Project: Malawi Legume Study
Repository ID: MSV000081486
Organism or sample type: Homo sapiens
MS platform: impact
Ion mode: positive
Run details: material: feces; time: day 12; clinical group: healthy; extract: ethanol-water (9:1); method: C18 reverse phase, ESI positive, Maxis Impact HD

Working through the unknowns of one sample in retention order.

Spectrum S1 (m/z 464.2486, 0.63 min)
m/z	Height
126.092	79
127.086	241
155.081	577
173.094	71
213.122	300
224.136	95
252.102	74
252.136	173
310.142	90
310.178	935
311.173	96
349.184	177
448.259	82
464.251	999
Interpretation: Best ion formula, uncertain: C22H34N5O6+.
Ranked candidates for C22H33N5O6 [M+H]+: NCC(=O)N1CCCC1C(=O)N1CCCC1C(=O)N1CCCC1C(=O)N1CCCC1C(=O)O 0.22 | none of these 0.78
Fragment ions: 126.092 = C7H12NO+ | 127.086 = C6H11N2O+ | 155.081 = C7H11N2O2+ | 213.122 = C10H17N2O3+ | 224.136 = C6H18N5O4+ | 252.102 = C16H14NO2+ | 310.178 = C15H24N3O4+ | 464.251 = precursor

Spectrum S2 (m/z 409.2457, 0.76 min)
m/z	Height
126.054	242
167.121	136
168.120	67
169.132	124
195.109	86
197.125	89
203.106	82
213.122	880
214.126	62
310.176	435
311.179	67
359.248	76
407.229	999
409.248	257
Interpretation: C20H33N4O5+; most likely C20H32N4O5 as [M+H]+. No structure assigned. Likely class: Polypeptides.
Ranked candidates for C20H32N4O5 [M+H]+: CC(C)C(N)C(=O)N1CCCC1C(=O)N1CCCC1C(=O)N1CCCC1C(=O)O (in silico) 0.18 | none of these 0.82
Fragment ions: 169.132 = C9H17N2O+ | 195.109 = C5H15N4O4+ | 197.125 = C5H17N4O4+ | 203.106 = C13H15O2+ | 213.122 = C10H17N2O3+ | 310.176 = C15H24N3O4+ (C5H9NO lost) | 409.248 = precursor

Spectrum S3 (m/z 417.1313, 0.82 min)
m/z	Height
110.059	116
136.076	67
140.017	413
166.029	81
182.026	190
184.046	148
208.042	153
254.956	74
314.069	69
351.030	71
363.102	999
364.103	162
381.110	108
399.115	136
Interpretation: Precursor loses 2 H2O to 381.110, 3 H2O to 363.102.

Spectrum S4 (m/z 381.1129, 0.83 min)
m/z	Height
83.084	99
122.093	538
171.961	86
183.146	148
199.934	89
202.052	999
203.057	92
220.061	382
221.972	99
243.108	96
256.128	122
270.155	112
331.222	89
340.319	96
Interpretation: Best ion formula, uncertain: C17H21N2O6S+.
Fragment ions: 202.052 = C8H12NO3S+ | 220.061 = C11H10NO4+

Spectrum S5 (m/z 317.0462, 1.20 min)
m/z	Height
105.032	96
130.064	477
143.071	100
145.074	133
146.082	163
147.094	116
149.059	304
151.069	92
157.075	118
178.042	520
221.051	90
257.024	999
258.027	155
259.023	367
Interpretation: Best ion formula, uncertain: C13H15Cl2N2O3+.
Fragment ions: 105.032 = C7H5O+ | 130.064 = C9H8N+ | 143.071 = C7H11O3+ | 146.082 = C6H12NO3+ | 149.059 = C9H9O2+ | 157.075 = C10H9N2+ | 178.042 = C10H9ClN+ | 221.051 = C10H15Cl2O+ (C3N2O2 lost) | 257.024 = C11H11Cl2N2O+ (C2H4O2 lost)

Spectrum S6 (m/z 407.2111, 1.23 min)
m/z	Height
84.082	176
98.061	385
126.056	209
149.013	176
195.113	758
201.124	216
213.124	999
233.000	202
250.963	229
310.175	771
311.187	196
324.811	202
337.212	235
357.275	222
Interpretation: Small ions: 126.056 C6H8NO2+, 98.061 C5H8NO+.

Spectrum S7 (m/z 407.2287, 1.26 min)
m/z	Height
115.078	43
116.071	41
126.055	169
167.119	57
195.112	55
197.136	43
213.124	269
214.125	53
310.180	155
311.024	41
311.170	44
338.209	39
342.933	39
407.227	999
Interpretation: Best ion formula, uncertain: C20H31N4O5+.
Ranked candidates for C20H30N4O5 [M+H]+: O=C(O)C1CCCN1C(=O)C1CCCN1C(=O)C1CCCN1C(=O)C1CCCN1 (in silico) 0.11 | O=C(OC(=O)C1CCCN1C(=O)C1CCCN1)C1CCCN1C(=O)C1CCCN1 0.08 | none of these 0.81
Fragment ions: 116.071 = C5H10NO2+ | 126.055 = C6H8NO2+ | 195.112 = C10H15N2O2+ | 213.124 = C10H17N2O3+ | 311.170 = C14H23N4O4+ (C6H8O lost) | 338.209 = C17H28N3O4+ (C3H3NO lost) | 407.227 = precursor

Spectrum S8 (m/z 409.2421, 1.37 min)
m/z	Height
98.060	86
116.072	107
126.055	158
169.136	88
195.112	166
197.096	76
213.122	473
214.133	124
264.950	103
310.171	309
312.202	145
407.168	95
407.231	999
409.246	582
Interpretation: Best ion formula, uncertain: C20H33N4O5+. This scan alone may not settle the call.

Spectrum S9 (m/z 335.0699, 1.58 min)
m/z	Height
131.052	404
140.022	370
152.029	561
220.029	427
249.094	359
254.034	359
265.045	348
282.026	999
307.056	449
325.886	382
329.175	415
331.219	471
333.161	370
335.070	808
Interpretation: Best ion formula, uncertain: C13H16N2NaO5S+. Another ion of the same compound would help confirm this.

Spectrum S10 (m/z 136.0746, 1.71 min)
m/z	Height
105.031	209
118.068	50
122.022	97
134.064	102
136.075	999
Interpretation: Best ion formula, uncertain: C8H10NO+. This scan alone may not settle the call.

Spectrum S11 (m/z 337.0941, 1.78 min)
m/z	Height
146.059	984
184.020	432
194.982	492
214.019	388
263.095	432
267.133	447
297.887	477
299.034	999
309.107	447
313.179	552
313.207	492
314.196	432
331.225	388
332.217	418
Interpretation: Precursor loses C2H2O3 to 263.095.

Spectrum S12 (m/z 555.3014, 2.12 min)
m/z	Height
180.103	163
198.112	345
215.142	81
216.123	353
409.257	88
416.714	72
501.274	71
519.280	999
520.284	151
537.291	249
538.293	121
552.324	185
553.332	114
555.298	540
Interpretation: Precursor loses H2O to 537.291, 2 H2O to 519.280.

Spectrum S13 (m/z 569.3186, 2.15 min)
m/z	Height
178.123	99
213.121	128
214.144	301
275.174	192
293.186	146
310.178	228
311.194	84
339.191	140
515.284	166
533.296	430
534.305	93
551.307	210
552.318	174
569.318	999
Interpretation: Precursor loses H2O to 551.307, 2 H2O to 533.296, 3 H2O to 515.284. Ranked ion formulas (unconfirmed): C27H45N4O9+ (score 0.24, explains 96%).

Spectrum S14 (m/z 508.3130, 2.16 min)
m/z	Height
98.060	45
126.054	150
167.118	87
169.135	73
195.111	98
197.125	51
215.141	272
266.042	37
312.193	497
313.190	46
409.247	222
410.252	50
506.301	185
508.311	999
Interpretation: Small ions: 169.135 C9H17N2O+.

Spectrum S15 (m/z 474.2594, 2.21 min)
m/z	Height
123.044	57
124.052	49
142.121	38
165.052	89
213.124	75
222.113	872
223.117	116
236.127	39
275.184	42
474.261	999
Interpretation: Tentatively Di-dihydrocaffeoyl spermidine, O=C(CCc1ccc(O)c(O)c1)NCCCCNCCCNC(=O)CCc1ccc(O)c(O)c1 or a related isomer (C25H35N3O6, [M+H]+).
Ranked candidates for C25H35N3O6 [M+H]+: Di-dihydrocaffeoyl spermidine, O=C(CCc1ccc(O)c(O)c1)NCCCCNCCCNC(=O)CCc1ccc(O)c(O)c1 0.34 | NCCCCN(CCCNC(=O)CCc1ccc(O)c(O)c1)C(=O)CCc1ccc(O)c(O)c1 0.07 | none of these 0.59
Fragment ions: 123.044 = C7H7O2+ | 124.052 = C5H6N3O+ | 142.121 = C8H16NO+ | 213.124 = C10H17N2O3+ | 222.113 = C12H16NO3+ | 236.127 = C13H18NO3+ | 275.184 = C14H27O5+ | 474.261 = precursor

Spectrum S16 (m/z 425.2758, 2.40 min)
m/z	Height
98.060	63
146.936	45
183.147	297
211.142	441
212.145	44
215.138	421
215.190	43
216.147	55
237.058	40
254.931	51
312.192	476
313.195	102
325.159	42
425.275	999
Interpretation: Best ion formula, uncertain: C21H37N4O5+.
Ranked candidates for C21H36N4O5 [M+H]+: CCC(C)C(N)C(=O)N1CCCC1C(=O)N1CCCC1C(=O)NC(C(=O)O)C(C)C (in silico) 0.11 | none of these 0.89
Fragment ions: 98.060 = C5H8NO+ | 215.138 = C10H19N2O3+ | 312.192 = C15H26N3O4+ | 425.275 = precursor

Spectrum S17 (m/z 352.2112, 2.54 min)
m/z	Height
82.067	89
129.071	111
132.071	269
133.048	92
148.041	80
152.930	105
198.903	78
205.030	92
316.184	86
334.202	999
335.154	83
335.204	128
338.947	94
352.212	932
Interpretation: Best ion formula, uncertain: C19H30NO5+.
Ranked candidates for C19H29NO5 [M+H]+: dipivefrin, CNCC(O)c1ccc(OC(=O)C(C)(C)C)c(OC(=O)C(C)(C)C)c1 0.26 | none of these 0.74
Fragment ions: 129.071 = C10H9+ | 148.041 = C8H6NO2+ | 334.202 = C19H28NO4+ (H2O lost) | 352.212 = precursor

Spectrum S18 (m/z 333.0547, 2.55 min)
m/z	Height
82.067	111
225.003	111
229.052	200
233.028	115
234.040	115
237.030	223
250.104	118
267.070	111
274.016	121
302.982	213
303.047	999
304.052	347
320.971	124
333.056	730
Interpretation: Best ion formula, uncertain: C15H13N2O5S+. This scan alone may not settle the call.

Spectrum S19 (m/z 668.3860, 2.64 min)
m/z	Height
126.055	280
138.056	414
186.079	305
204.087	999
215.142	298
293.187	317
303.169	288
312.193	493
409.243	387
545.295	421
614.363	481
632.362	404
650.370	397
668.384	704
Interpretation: Precursor loses 2 H2O to 632.362. Small ions: 138.056 C7H8NO2+.

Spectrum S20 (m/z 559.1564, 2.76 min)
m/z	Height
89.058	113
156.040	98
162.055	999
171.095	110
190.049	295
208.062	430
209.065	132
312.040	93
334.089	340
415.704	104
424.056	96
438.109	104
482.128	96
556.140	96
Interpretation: Ranked ion formulas (unconfirmed): C18H33N4O12P2+ (score 0.11, explains 80%).

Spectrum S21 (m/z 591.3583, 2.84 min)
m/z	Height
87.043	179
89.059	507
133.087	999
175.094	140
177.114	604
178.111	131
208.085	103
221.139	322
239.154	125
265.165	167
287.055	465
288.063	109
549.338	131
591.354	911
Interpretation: [M+H]+ of C26H54O14, probably HO-PEG13-OH, OCCOCCOCCOCCOCCOCCOCCOCCOCCOCCOCCOCCOCCO. Likely class: Organooxygen compounds.
Ranked candidates for C26H54O14 [M+H]+: HO-PEG13-OH, OCCOCCOCCOCCOCCOCCOCCOCCOCCOCCOCCOCCOCCO 0.85 | none of these 0.15
Fragment ions: 87.043 = C4H7O2+ | 89.059 = C4H9O2+ (*CCOCCO) | 133.087 = C6H13O3+ (*CCOCCOCCO) | 177.114 = C8H17O4+ (*CCOCCOCCOCCO) | 221.139 = C10H21O5+ (*CCOCCOCCOCCOCCO) | 265.165 = C12H25O6+ (*CCOCCOCCOCCOCCOCCO) | 591.354 = precursor

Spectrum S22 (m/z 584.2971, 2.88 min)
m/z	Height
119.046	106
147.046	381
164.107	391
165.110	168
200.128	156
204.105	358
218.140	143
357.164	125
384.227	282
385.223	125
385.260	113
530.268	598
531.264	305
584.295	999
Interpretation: Precursor loses 3 H2O to 530.268.

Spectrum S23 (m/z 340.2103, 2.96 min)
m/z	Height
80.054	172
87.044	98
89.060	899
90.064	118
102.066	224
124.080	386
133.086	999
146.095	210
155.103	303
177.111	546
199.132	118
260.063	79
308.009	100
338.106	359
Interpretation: Small ions: 89.060 C4H9O2+, 87.044 C4H7O2+. Possible markers: 89.060 (polyethylene glycol unit).

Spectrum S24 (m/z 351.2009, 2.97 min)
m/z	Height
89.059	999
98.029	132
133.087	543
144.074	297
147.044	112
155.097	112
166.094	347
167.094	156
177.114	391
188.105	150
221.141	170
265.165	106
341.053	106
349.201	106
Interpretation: Small ions: 133.087 C6H13O3+, 89.059 C4H9O2+. Possible markers: 133.087 (polyethylene glycol unit), 89.059 (polyethylene glycol unit).

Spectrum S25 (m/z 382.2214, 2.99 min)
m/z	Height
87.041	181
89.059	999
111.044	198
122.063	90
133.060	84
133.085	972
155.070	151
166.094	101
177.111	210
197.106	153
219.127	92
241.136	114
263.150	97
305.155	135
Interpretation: Best ion formula, uncertain: C20H32NO6+. This scan alone may not settle the call.
Fragment ions: 89.059 = C4H9O2+ | 111.044 = C6H7O2+ | 155.070 = C8H11O3+ | 177.111 = C8H17O4+ | 263.150 = C12H23O6+

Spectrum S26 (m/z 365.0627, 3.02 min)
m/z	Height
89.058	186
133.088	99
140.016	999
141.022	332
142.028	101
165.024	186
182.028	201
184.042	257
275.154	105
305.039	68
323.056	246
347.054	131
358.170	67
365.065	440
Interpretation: C16H17N2O4S2+; most likely C16H16N2O4S2 as [M+H]+. No structure assigned. Likely class: Benzene and substituted derivatives.
Ranked candidates for C16H16N2O4S2 [M+H]+: CC(=O)Nc1ccc(O)c(SSc2cc(NC(C)=O)ccc2O)c1 0.30 | CC(=O)Nc1ccc(SSc2ccc(NC(C)=O)c(O)c2)cc1O (in silico) 0.07 | none of these 0.63
Fragment ions: 140.016 = C6H6NOS+ | 182.028 = C8H8NO2S+ | 184.042 = C8H10NO2S+ | 305.039 = C14H13N2O2S2+ (C2H4O2 lost) | 347.054 = C16H15N2O3S2+ (H2O lost) | 365.065 = precursor

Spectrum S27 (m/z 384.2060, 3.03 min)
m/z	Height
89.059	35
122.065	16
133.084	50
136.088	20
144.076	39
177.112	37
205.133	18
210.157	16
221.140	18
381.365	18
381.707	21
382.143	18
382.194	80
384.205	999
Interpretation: Small ions: 144.076 C5H10N3O2+, 89.059 C4H9O2+. Possible markers: 89.059 (polyethylene glycol unit).

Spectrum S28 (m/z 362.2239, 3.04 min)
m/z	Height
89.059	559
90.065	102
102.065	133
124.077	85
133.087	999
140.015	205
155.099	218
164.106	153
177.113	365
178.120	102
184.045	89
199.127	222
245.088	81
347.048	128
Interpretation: Small ions: 124.077 C7H10NO+, 89.059 C4H9O2+. Possible markers: 89.059 (polyethylene glycol unit).

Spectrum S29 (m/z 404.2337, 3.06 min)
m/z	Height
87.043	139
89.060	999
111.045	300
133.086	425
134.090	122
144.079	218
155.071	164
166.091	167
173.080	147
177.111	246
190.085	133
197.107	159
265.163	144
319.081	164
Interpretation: Small ions: 89.060 C4H9O2+, 87.043 C4H7O2+. Possible markers: 89.060 (polyethylene glycol unit).
